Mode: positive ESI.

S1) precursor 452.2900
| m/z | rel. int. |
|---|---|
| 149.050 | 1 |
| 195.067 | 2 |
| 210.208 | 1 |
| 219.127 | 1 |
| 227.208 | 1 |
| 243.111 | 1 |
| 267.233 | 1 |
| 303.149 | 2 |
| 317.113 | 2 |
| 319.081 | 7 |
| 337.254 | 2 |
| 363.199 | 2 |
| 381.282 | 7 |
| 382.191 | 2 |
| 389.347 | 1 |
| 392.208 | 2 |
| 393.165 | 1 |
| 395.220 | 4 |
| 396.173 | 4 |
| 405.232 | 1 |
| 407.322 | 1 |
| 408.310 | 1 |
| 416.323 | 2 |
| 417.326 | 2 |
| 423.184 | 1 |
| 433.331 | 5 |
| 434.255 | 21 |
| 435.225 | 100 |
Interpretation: Tentative composition C27H38N3O3+. This scan alone may not settle the call. Some main peaks are unassigned, so the spectrum may be mixed. Elutes at 10.8 min.

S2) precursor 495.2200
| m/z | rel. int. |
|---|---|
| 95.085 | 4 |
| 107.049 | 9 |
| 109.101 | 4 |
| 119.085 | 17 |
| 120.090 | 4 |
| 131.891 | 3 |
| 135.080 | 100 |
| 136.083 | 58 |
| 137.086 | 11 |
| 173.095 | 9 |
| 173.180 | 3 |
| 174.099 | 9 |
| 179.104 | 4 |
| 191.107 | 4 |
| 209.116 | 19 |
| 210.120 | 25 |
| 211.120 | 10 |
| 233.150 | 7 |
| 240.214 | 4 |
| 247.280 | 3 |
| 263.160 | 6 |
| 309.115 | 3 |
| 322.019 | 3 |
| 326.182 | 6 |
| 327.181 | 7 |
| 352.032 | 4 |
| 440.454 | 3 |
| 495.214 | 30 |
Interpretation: Fragments with one fitting formula: 135.080 C9H11O+, 119.085 C9H11+, 107.049 C7H7O+. Formula: undetermined. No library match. Elutes at 10.4 min.

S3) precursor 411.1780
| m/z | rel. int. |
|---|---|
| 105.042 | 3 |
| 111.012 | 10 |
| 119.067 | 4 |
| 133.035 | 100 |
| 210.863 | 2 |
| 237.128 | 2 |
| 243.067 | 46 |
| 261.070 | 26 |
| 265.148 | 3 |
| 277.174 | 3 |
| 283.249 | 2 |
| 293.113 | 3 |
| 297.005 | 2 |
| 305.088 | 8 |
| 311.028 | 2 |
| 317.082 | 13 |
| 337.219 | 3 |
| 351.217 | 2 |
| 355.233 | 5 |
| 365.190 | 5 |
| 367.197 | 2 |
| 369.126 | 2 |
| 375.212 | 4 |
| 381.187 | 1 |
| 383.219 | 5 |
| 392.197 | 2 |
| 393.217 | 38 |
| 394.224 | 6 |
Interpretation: Tentative composition C24H27O6+. This scan alone may not settle the call. Some main peaks are unassigned, so the spectrum may be mixed. Elutes at 10.0 min.

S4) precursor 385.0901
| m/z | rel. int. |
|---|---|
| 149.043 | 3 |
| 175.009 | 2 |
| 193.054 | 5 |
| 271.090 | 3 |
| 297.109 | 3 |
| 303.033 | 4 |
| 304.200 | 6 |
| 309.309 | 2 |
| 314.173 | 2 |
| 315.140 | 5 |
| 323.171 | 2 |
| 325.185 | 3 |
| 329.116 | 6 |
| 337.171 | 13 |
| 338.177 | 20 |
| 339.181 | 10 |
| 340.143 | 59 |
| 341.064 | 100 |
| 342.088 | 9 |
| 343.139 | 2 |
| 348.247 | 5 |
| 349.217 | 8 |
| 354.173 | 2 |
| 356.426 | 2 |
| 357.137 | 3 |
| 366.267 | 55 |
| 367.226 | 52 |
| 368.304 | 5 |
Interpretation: Tentative composition C20H17O8+. This scan alone may not settle the call. Elutes at 10.1 min.

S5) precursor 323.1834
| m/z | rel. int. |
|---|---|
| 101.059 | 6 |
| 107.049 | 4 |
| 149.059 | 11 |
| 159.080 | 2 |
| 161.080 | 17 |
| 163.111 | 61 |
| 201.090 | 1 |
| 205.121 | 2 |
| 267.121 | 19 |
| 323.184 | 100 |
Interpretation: Tentative composition C18H27O5+. Elutes at 10.7 min.
Assigned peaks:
101.059 = C5H9O2+
107.049 = C7H7O+
149.059 = C9H9O2+
161.080 = C7H13O4+
163.111 = C11H15O+
267.121 = C14H19O5+ loss of C4H8
323.184 = C18H27O5+ (precursor)
Possible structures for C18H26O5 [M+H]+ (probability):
CC(C)(C)c1cc(CCC(=O)OCC2(CO)COC2)ccc1O (in silico) 0.14
something else 0.86

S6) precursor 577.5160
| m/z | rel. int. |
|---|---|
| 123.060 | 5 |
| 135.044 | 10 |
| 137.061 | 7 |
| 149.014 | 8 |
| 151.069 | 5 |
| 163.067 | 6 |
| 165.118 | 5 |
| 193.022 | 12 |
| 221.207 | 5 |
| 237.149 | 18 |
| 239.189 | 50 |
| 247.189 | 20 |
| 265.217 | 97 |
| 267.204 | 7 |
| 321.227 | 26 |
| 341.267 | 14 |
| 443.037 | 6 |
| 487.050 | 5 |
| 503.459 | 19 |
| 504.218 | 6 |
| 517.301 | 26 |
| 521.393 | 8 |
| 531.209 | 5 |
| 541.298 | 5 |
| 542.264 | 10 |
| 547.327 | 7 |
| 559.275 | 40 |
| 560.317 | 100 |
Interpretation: The ion is C37H69O4+. This scan alone may not settle the call. Elutes at 10.9 min.

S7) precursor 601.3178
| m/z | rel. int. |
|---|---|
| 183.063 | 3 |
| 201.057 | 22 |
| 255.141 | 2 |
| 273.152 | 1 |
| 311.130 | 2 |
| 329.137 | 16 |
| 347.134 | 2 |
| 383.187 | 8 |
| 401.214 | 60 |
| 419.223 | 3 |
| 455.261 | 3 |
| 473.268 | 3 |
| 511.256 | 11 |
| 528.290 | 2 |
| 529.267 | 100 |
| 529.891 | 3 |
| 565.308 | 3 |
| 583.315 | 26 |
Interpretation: The ion is C30H49O12+. This scan alone may not settle the call. Elutes at 10.6 min.

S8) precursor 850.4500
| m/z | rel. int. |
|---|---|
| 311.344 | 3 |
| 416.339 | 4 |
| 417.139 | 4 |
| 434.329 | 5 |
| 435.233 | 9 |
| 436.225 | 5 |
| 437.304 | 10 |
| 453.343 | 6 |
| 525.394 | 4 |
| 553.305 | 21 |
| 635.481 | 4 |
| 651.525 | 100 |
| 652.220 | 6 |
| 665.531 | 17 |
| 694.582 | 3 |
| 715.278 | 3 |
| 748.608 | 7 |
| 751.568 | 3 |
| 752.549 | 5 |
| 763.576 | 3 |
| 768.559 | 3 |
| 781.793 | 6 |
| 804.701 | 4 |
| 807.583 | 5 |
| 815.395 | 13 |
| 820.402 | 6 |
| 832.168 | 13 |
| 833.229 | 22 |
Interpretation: Tentative composition C42H69NNaO15+. This scan alone may not settle the call. Some main peaks are unassigned, so the spectrum may be mixed. Elutes at 10.8 min.

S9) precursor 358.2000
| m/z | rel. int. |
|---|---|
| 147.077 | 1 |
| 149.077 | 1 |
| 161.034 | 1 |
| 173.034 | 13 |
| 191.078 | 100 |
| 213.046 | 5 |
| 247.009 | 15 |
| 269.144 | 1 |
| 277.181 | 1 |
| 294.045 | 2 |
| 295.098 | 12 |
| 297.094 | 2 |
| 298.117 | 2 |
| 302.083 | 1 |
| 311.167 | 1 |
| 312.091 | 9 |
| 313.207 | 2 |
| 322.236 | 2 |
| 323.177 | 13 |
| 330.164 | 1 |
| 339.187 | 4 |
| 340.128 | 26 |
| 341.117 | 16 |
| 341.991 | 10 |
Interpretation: The ion is C21H28NO4+. This scan alone may not settle the call. Some main peaks are unassigned, so the spectrum may be mixed. Elutes at 10.4 min.

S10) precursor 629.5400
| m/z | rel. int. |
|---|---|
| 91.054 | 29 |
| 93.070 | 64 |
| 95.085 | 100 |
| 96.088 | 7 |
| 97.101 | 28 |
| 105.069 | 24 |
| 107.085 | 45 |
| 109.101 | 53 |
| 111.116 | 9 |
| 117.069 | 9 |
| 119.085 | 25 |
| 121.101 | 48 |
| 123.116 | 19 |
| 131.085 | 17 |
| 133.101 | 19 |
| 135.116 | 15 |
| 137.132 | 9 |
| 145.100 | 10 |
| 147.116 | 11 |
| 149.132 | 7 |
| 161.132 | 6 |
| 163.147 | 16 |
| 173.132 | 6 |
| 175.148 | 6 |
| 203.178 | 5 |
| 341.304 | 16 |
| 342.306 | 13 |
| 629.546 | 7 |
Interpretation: Fragments with one fitting formula: 173.132 C13H17+, 163.147 C12H19+, 161.132 C12H17+, 149.132 C11H17+, 147.116 C11H15+, 145.100 C11H13+, 137.132 C10H17+, 135.116 C10H15+, 133.101 C10H13+, 131.085 C10H11+, 123.116 C9H15+, 121.101 C9H13+, 119.085 C9H11+, 117.069 C9H9+, 111.116 C8H15+, 109.101 C8H13+, 107.085 C8H11+, 105.069 C8H9+, 97.101 C7H13+, 95.085 C7H11+, 93.070 C7H9+, 91.054 C7H7+. Commonly read as 91.054 (benzyl or tropylium), though other structures fit. Candidate ion formulas, none certain: C41H74O2P+ (score 0.10, explains 92%). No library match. Elutes at 10.9 min.

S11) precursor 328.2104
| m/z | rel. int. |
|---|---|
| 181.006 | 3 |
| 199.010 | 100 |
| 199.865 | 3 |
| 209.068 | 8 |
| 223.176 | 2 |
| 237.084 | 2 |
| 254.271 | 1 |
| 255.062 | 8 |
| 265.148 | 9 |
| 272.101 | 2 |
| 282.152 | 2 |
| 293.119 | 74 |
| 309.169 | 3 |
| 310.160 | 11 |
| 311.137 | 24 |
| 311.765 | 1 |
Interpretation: Tentative composition C17H30NO5+. This scan alone may not settle the call. Some main peaks are unassigned, so the spectrum may be mixed. Elutes at 10.2 min.

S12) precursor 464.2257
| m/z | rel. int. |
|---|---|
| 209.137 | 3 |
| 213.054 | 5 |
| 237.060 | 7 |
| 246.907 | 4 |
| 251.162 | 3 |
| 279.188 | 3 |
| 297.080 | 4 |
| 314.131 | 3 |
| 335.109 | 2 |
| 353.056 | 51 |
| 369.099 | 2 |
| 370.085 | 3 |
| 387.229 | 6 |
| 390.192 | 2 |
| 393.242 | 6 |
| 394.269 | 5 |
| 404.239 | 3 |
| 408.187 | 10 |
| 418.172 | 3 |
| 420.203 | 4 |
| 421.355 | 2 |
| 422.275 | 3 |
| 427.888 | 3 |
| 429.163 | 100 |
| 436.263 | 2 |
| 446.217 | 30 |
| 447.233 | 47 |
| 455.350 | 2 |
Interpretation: Tentative composition C24H34NO8+. Another ion of the same compound would help confirm this. Some main peaks are unassigned, so the spectrum may be mixed. Elutes at 10.3 min.

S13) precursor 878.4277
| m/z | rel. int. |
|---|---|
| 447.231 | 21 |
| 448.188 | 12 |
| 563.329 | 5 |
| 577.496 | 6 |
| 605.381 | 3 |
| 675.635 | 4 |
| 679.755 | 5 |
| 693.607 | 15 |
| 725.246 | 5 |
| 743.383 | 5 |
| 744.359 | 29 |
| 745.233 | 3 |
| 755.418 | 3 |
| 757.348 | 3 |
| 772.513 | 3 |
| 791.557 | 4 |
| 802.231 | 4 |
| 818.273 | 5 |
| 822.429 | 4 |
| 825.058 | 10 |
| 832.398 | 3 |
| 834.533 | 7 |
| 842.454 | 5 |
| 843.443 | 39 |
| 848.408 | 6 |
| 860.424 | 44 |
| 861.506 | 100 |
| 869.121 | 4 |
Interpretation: Tentative composition C48H64NO14+. Another ion of the same compound would help confirm this. Elutes at 10.0 min.

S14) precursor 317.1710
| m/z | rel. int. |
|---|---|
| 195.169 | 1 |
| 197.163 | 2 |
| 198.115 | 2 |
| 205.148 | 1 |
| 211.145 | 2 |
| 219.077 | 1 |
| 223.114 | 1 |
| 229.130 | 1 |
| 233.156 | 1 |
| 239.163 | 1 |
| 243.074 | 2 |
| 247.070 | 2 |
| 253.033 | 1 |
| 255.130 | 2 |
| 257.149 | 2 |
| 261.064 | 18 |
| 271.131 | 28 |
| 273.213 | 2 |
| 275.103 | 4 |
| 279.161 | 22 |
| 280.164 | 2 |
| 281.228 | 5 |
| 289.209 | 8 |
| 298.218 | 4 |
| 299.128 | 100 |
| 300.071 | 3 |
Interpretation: Tentative composition C17H26NaO4+. Some main peaks are unassigned, so the spectrum may be mixed. Elutes at 9.9 min.

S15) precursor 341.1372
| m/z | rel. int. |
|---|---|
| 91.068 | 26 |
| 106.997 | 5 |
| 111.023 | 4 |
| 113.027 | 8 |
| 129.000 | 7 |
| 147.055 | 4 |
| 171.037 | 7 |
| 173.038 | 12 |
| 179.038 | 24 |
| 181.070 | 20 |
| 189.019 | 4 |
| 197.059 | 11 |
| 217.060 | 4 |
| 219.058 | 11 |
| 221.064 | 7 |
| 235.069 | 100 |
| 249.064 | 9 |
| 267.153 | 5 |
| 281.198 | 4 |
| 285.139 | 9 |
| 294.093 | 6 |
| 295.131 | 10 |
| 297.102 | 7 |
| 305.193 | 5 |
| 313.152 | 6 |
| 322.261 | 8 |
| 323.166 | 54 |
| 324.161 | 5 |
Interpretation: Tentative composition C20H21O5+. Some main peaks are unassigned, so the spectrum may be mixed. Elutes at 10.3 min.

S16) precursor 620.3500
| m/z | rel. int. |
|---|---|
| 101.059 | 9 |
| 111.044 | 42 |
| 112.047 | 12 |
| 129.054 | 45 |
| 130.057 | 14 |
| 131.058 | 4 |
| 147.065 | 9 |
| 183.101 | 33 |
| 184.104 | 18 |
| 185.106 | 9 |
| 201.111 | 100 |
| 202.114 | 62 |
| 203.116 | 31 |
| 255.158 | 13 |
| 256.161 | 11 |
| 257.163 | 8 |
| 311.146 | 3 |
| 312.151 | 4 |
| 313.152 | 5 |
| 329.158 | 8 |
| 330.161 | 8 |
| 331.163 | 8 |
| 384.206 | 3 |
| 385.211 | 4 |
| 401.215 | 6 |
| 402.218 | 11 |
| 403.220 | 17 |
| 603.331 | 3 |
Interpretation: Fragments with one fitting formula: 129.054 C6H9O3+, 111.044 C6H7O2+, 101.059 C5H9O2+. Formula: undetermined. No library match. Elutes at 10.6 min.

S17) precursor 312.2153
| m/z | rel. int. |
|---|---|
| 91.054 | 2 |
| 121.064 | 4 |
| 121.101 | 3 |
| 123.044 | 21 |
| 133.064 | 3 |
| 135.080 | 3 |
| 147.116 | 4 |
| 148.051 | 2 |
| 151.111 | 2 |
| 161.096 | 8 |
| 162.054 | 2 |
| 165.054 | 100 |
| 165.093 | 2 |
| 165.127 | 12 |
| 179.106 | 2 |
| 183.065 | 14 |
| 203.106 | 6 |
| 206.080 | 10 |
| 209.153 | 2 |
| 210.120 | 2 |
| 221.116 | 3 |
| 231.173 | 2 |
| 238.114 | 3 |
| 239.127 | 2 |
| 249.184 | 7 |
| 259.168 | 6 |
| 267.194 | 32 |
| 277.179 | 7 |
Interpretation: Likely formula C17H26O4 ([M+NH4]+, ion C17H30NO4+). Elutes at 10.2 min.
Assigned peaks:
121.064 = C8H9O+
123.044 = C7H7O2+
161.096 = C11H13O+
165.054 = C9H9O3+
165.127 = C11H17O+
183.065 = C9H11O4+
249.184 = C16H25O2+ loss of CH5NO2
259.168 = C17H23O2+ loss of 2 H2O + NH3
267.194 = C16H27O3+ loss of CH3NO
277.179 = C17H25O3+ loss of H2O + NH3

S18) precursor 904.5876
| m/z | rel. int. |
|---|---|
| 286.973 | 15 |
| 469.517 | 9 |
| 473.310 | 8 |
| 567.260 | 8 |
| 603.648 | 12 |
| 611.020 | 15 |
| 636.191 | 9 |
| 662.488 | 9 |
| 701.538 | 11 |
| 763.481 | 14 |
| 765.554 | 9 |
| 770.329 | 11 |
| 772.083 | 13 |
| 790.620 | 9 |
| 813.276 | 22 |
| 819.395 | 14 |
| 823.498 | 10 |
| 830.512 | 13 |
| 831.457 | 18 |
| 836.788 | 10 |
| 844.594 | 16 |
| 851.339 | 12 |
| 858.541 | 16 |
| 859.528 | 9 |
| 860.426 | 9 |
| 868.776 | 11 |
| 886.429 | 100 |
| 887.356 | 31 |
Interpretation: Tentative composition C47H87NO13P+. Some main peaks are unassigned, so the spectrum may be mixed. Elutes at 10.4 min.

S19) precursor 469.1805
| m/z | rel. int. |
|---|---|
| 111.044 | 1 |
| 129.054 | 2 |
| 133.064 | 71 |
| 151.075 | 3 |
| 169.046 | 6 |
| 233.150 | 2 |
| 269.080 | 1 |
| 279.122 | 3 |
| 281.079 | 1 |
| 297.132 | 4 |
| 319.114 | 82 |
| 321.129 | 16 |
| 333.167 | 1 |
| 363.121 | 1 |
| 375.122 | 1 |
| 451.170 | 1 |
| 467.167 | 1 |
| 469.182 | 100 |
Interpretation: Likely formula C24H30O8 ([M+Na]+, ion C24H30NaO8+). Elutes at 10.3 min.
Assigned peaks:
133.064 = C9H9O+
169.046 = C6H10NaO4+
279.122 = C15H19O5+
297.132 = C15H21O6+
319.114 = C15H20NaO6+
321.129 = C15H22NaO6+
469.182 = C24H30NaO8+ (precursor)

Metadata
Sample origin: Homo sapiens
Acquired on: LTQ Orbitrap Velos
Preparation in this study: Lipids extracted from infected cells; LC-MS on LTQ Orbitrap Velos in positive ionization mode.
This injection: method: lipidomics, positive ionization, LTQ Orbitrap Velos; treatment: mock infection; time: 24 h post-infection; material: cells; strain: 2B4; dose: MOI 5
Project: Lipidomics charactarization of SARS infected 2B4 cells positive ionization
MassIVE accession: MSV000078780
